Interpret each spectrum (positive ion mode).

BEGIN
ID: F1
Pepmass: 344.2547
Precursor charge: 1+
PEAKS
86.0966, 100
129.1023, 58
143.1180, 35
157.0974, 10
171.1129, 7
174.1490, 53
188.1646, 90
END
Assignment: Best ion formula, uncertain: C17H34N3O4+. Eluted at 3.5 min.
Peaks:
- 86.0966: C5H12N+
- 129.1023: C6H13N2O+
- 143.1180: C7H15N2O+
- 157.0974: C7H13N2O2+
- 171.1129: C8H15N2O2+
- 174.1490: C9H20NO2+
- 188.1646: C10H22NO2+

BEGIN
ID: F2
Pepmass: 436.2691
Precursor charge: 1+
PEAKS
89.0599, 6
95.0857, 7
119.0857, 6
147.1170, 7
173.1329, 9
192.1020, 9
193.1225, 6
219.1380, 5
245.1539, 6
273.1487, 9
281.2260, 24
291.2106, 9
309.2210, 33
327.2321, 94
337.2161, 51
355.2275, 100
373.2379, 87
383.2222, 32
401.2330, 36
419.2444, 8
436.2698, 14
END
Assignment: [M+NH4]+ of C24H34O6; a weak lead is CC(C)C1=CC23CCC4C(C)(C(=O)O)CCCC4(C)C2CC1C(C(=O)O)C3C(=O)O or something close to it. Eluted at 4.8 min.
Peaks:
- 95.0857: C7H11+
- 119.0857: C9H11+
- 147.1170: C11H15+
- 173.1329: C13H17+
- 192.1020: C11H14NO2+
- 193.1225: C12H17O2+
- 219.1380: C14H19O2+
- 245.1539: C16H21O2+
- 273.1487: C17H21O3+
- 281.2260: C21H29+
- 291.2106: C22H27+
- 309.2210: C22H29O+
- 327.2321: C22H31O2+
- 337.2161: C23H29O2+ (loss of CH9NO4)
- 355.2275: C23H31O3+ (loss of CH7NO3)
- 373.2379: C23H33O4+ (loss of CH5NO2)
- 383.2222: C24H31O4+ (loss of 2 H2O + NH3)
- 401.2330: C24H33O5+ (loss of H2O + NH3)
- 419.2444: C24H35O6+ (loss of NH3)
- 436.2698: precursor
Possible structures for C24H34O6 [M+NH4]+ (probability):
- CC(C)C1=CC23CCC4C(C)(C(=O)O)CCCC4(C)C2CC1C(C(=O)O)C3C(=O)O (0.36)
- CC(C)C1=CC23CCC4C(C)(C(=O)O)CCCC4(C)C2CC1C(OC=O)C3C(=O)O (0.06)
- CC(C)C12C=C3C(CC4C(C)(C(=O)O)CCCC4(C)C3CC1)C(C(=O)O)C2C(=O)O (0.04)
- other (0.54)

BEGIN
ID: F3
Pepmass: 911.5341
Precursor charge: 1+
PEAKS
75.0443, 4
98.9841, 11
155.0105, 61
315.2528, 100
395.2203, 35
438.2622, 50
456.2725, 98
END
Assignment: Best ion formula, uncertain: C40H85N2O16P2+. Eluted at 4.6 min.
Peaks:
- 75.0443: C3H7O2+
- 98.9841: H4O4P+
- 155.0105: C3H8O5P+
- 315.2528: C18H35O4+

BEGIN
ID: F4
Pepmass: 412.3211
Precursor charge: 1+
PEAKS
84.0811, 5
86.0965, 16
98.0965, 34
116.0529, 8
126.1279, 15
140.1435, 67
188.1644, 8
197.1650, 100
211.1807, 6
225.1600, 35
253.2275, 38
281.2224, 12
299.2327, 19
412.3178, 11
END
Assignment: Small ions: 140.1435 C9H18N+, 126.1279 C8H16N+, 98.0965 C6H12N+, 86.0965 C5H12N+. Commonly read as 86.0965 (leucine or isoleucine immonium), though other structures fit. Eluted at 4.3 min.

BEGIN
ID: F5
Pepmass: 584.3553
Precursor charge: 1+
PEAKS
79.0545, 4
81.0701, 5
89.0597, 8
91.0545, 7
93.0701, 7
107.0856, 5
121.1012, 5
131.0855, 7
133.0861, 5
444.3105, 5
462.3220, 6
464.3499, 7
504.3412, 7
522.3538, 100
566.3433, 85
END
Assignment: Mass differences fit H2O to 566.3433. Ranked ion formulas (unconfirmed): C29H50N3O9+ (score 0.53, explains 100%); C32H51NNaO7+ (score 0.45, explains 100%). The first would be C29H49N3O9 as [M+H]+. Assuming C29H50N3O9+: peaks explained: 566.3433 C29H48N3O8+, 522.3538 C28H48N3O6+, 462.3220 C27H44NO5+, 444.3105 C27H42NO4+, 133.0861 C6H13O3+, 131.0855 C10H11+, 121.1012 C9H13+, 107.0856 C8H11+, 93.0701 C7H9+, 91.0545 C7H7+, 89.0597 C4H9O2+, 81.0701 C6H9+, 79.0545 C6H7+. Eluted at 3.5 min.

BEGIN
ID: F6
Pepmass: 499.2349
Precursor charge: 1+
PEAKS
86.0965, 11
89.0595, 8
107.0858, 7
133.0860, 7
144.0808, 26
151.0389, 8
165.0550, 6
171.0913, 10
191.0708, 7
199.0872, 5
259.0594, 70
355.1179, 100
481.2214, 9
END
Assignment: Small ions: 171.0913 C11H11N2+, 144.0808 C10H10N+, 133.0860 C6H13O3+, 107.0858 C8H11+, 89.0595 C4H9O2+, 86.0965 C5H12N+. Ranked ion formulas (unconfirmed): C29H31N4O4+ (score 0.13, explains 100%). Eluted at 4.6 min.

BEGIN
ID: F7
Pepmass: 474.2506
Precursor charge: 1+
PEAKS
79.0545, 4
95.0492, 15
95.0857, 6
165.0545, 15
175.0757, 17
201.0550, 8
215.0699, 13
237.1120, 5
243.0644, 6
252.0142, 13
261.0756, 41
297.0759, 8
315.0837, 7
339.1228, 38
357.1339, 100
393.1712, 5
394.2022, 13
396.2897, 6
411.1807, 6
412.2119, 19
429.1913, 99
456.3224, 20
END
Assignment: Mass differences fit C2H7N to 429.1913. Small ions: 95.0857 C7H11+, 95.0492 C6H7O+. Ranked ion formulas (unconfirmed): C26H36NO7+ (score 0.11, explains 78%). Eluted at 4.6 min.

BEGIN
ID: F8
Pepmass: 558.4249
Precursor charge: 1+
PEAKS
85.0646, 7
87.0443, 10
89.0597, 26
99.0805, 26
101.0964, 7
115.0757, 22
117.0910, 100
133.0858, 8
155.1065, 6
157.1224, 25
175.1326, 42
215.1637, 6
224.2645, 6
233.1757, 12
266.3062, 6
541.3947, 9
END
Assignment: [M+NH4]+ of C27H56O10; best candidate, uncertain: PPG (9), CC(O)COC(C)COC(C)COC(C)COC(C)COC(C)COC(C)COC(C)COC(C)CO. Class: Organooxygen compounds. Eluted at 4.3 min.
Peaks:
- 85.0646: C5H9O+
- 87.0443: C4H7O2+
- 89.0597: C4H9O2+
- 99.0805: C6H11O+
- 101.0964: C6H13O+
- 115.0757: C6H11O2+
- 117.0910: C6H13O2+
- 133.0858: C6H13O3+
- 155.1065: C9H15O2+
- 157.1224: C9H17O2+
- 175.1326: C9H19O3+
- 215.1637: C12H23O3+
- 233.1757: C12H25O4+
- 541.3947: C27H57O10+ (loss of NH3)
Possible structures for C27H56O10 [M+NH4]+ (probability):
- PPG (9), CC(O)COC(C)COC(C)COC(C)COC(C)COC(C)COC(C)COC(C)COC(C)CO (0.64)
- other (0.36)

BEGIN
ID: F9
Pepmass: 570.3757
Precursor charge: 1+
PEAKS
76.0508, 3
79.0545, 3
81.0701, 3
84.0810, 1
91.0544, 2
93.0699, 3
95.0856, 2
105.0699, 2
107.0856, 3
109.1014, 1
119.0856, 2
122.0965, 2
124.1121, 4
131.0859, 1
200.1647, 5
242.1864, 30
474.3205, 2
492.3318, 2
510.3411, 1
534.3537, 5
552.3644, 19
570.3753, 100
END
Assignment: Best ion formula, uncertain: C29H52N3O8+. Eluted at 3.5 min.
Peaks:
- 79.0545: C6H7+
- 81.0701: C6H9+
- 84.0810: C5H10N+
- 91.0544: C7H7+
- 93.0699: C7H9+
- 95.0856: C7H11+
- 105.0699: C8H9+
- 107.0856: C8H11+
- 109.1014: C8H13+
- 119.0856: C9H11+
- 122.0965: C8H12N+
- 124.1121: C8H14N+
- 131.0859: C10H11+
- 200.1647: C11H22NO2+
- 242.1864: C12H24N3O2+
- 474.3205: C28H44NO5+ (loss of CH8N2O3)
- 492.3318: C28H46NO6+ (loss of CH6N2O2)
- 510.3411: C28H48NO7+ (loss of CH4N2O)
- 534.3537: C29H48N3O6+ (loss of 2 H2O)
- 552.3644: C29H50N3O7+ (loss of H2O)
- 570.3753: precursor

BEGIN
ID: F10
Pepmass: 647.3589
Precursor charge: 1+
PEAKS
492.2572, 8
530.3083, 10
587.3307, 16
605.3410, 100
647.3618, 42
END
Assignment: Best ion formula, uncertain: C31H52N4NaO9+. Eluted at 3.7 min.
Peaks:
- 587.3307: C30H48N2NaO8+ (loss of CH4N2O)
- 605.3410: C30H50N2NaO9+ (loss of CH2N2)
- 647.3618: precursor
Possible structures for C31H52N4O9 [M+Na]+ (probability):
- Octacosamicin A, N=C(N)N(O)CCCCCC=CC=CC(=O)CCCC=CC=CCCCCC(O)CC(O)CC(O)C(O)C(=O)NCC(=O)O (0.37)
- other (0.63)

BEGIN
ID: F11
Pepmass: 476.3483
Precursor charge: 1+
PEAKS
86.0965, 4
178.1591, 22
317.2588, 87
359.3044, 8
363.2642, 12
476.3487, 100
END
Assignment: Ranked ion formulas (unconfirmed): C27H46N3O4+ (score 0.47, explains 82%). Eluted at 4.1 min.

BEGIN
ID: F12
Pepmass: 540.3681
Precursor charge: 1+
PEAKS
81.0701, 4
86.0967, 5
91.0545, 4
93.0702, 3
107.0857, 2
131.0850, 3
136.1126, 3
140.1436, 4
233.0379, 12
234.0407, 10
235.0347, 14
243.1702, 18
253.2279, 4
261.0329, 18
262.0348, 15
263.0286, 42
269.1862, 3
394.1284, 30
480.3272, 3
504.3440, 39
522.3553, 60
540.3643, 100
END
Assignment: Small ions: 140.1436 C9H18N+, 131.0850 C10H11+, 91.0545 C7H7+, 86.0967 C5H12N+, 81.0701 C6H9+. Eluted at 3.6 min.

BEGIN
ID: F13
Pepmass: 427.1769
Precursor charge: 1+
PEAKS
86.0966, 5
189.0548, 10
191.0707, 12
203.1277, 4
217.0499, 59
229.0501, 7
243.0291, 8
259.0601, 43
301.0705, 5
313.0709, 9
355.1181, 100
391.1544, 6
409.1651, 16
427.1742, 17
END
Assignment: Ion C24H27O7+, likely [M+H]+ of C24H26O7; structure open. Eluted at 4.3 min.
Peaks:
- 189.0548: C11H9O3+
- 191.0707: C11H11O3+
- 203.1277: C10H19O4+
- 217.0499: C12H9O4+
- 229.0501: C13H9O4+
- 243.0291: C13H7O5+
- 259.0601: C14H11O5+
- 301.0705: C16H13O6+
- 313.0709: C17H13O6+
- 355.1181: C20H19O6+ (loss of C4H8O)
- 391.1544: C24H23O5+ (loss of 2 H2O)
- 409.1651: C24H25O6+ (loss of H2O)
- 427.1742: precursor

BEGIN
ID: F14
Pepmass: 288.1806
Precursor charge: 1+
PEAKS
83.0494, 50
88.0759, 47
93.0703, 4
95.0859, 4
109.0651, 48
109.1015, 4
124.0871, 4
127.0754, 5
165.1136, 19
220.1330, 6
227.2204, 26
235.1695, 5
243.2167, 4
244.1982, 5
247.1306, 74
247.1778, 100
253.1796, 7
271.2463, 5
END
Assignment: Best ion formula, uncertain: C14H26NO5+. Eluted at 4.2 min.
Peaks:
- 83.0494: C5H7O+
- 88.0759: C4H10NO+
- 93.0703: C7H9+
- 95.0859: C7H11+
- 109.0651: C7H9O+
- 109.1015: C8H13+
- 127.0754: C7H11O2+
- 220.1330: C13H18NO2+ (loss of CH8O3)

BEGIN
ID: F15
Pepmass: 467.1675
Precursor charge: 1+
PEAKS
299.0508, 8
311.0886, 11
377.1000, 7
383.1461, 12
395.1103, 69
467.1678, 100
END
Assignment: Ion C24H28NaO8+, likely [M+Na]+ of C24H28O8; structure open. Eluted at 4.1 min.
Peaks:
- 311.0886: C16H16NaO5+
- 377.1000: C20H18NaO6+ (loss of C4H10O2)
- 383.1461: C20H24NaO6+ (loss of C4H4O2)
- 395.1103: C20H20NaO7+ (loss of C4H8O)
- 467.1678: precursor

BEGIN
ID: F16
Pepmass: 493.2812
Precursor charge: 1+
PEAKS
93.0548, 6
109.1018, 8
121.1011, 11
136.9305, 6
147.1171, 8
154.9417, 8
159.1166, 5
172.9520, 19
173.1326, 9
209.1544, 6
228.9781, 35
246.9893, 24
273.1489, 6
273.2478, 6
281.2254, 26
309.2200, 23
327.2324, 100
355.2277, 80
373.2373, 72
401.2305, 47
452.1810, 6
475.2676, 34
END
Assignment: Ion C27H41O8+, likely [M+H]+ of C27H40O8; structure open. Eluted at 4.6 min.
Peaks:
- 93.0548: C3H9O3+
- 109.1018: C8H13+
- 121.1011: C9H13+
- 147.1171: C11H15+
- 159.1166: C12H15+
- 173.1326: C13H17+
- 209.1544: C13H21O2+
- 273.1489: C17H21O3+
- 281.2254: C21H29+
- 309.2200: C22H29O+
- 327.2324: C22H31O2+
- 355.2277: C23H31O3+
- 373.2373: C23H33O4+
- 401.2305: C24H33O5+ (loss of C3H8O3)
- 475.2676: C27H39O7+ (loss of H2O)

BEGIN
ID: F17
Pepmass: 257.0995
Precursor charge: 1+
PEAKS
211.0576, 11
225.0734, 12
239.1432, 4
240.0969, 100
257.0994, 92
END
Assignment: Ion C16H17OS+, likely [M+H]+ of C16H16OS; structure open. Eluted at 4.8 min.
Peaks:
- 211.0576: C14H11S+ (loss of C2H6O)
- 225.0734: C15H13S+ (loss of CH4O)
- 240.0969: C16H16S+•
- 257.0994: precursor
Possible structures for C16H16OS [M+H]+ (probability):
- 3-ethyl-8-methyl-6H-benzo[c]thiochromene 5-oxide, CCc1ccc2c(c1)S(=O)Cc1cc(C)ccc1-2 (0.04)
- 2,9,9-trimethylthioxanthene 10-oxide, Cc1ccc2c(c1)C(C)(C)c1ccccc1S2=O (0.03)
- CCc1ccc2c(c1)S(=O)c1cc(CC)ccc1-2 (in silico) (0.03)
- other (0.90)

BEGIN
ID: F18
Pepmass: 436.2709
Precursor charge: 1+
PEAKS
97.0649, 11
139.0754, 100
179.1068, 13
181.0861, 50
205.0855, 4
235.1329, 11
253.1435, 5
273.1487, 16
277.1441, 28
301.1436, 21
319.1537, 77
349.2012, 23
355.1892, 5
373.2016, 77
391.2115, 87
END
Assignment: Ranked ion formulas (unconfirmed): C24H38NO6+ (score 0.52, explains 93%). Assuming C24H38NO6+: fragment formulas: 391.2115 C22H31O6+, 373.2016 C22H29O5+, 355.1892 C22H27O4+, 349.2012 C20H29O5+, 319.1537 C18H23O5+, 277.1441 C16H21O4+, 273.1487 C17H21O3+, 253.1435 C14H21O4+, 235.1329 C14H19O3+, 205.0855 C12H13O3+, 181.0861 C10H13O3+, 179.1068 C11H15O2+, 139.0754 C8H11O2+, 97.0649 C6H9O+. Eluted at 4.4 min.

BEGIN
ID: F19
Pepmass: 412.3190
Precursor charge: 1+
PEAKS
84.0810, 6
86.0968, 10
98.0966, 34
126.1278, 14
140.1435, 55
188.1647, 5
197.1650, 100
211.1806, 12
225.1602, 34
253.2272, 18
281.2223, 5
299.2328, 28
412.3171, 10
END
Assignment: Ion formula C22H42N3O4+; adduct and structure open. Class: Carboxylic acids and derivatives. This scan alone may not settle the call. Eluted at 4.3 min.
Peaks:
- 84.0810: C5H10N+
- 86.0968: C5H12N+
- 98.0966: C6H12N+
- 126.1278: C8H16N+
- 140.1435: C9H18N+
- 188.1647: C10H22NO2+
- 197.1650: C11H21N2O+
- 211.1806: C12H23N2O+
- 225.1602: C12H21N2O2+
- 253.2272: C15H29N2O+
- 281.2223: C16H29N2O2+
- 299.2328: C16H31N2O3+
- 412.3171: precursor

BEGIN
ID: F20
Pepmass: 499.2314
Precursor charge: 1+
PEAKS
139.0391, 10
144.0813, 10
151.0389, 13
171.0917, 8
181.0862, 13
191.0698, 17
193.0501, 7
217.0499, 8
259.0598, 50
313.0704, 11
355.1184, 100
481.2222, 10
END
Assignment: Small ions: 171.0917 C11H11N2+, 144.0813 C10H10N+, 139.0391 C7H7O3+. Eluted at 4.6 min.

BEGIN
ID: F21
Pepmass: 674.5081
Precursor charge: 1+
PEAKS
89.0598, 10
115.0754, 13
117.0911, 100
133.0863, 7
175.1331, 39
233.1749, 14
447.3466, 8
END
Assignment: Likely PPG (11), CC(O)COC(C)COC(C)COC(C)COC(C)COC(C)COC(C)COC(C)COC(C)COC(C)COC(C)CO (C33H68O12, [M+NH4]+). Class: Organooxygen compounds. Eluted at 4.7 min.
Peaks:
- 89.0598: C4H9O2+ (piece *COC(C)CO)
- 115.0754: C6H11O2+
- 117.0911: C6H13O2+
- 133.0863: C6H13O3+
- 175.1331: C9H19O3+
- 233.1749: C12H25O4+
Possible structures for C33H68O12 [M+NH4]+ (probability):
- PPG (11), CC(O)COC(C)COC(C)COC(C)COC(C)COC(C)COC(C)COC(C)COC(C)COC(C)COC(C)CO (0.71)
- other (0.29)

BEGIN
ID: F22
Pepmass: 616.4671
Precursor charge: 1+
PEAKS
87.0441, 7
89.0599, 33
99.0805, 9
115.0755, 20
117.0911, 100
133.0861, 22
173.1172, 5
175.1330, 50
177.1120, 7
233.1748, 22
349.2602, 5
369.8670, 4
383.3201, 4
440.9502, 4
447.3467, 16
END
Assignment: Likely PPG (10), CC(O)COC(C)COC(C)COC(C)COC(C)COC(C)COC(C)COC(C)COC(C)COC(C)CO or a close isomer (C30H62O11, [M+NH4]+). Eluted at 4.5 min.
Peaks:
- 87.0441: C4H7O2+
- 89.0599: C4H9O2+
- 99.0805: C6H11O+
- 115.0755: C6H11O2+
- 117.0911: C6H13O2+
- 133.0861: C6H13O3+
- 173.1172: C9H17O3+
- 175.1330: C9H19O3+
- 177.1120: C8H17O4+
- 233.1748: C12H25O4+
Possible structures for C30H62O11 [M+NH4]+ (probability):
- PPG (10), CC(O)COC(C)COC(C)COC(C)COC(C)COC(C)COC(C)COC(C)COC(C)COC(C)CO (0.47)
- CC(O)COC(C)COC(C)COC(C)COC(C)COCC(C)OCC(C)OCC(C)OCC(C)OCC(C)O (0.05)
- other (0.48)

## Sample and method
Organism: Amycolatopsis
Mass spectrometer: Q-Exactive
Preparation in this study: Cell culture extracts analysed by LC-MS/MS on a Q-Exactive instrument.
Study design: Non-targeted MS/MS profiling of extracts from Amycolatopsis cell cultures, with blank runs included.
Sample metadata: material: cell culture extract; method: Q-Exactive LC-MS/MS
Dataset: Amycolatopsis Extracts
Accession: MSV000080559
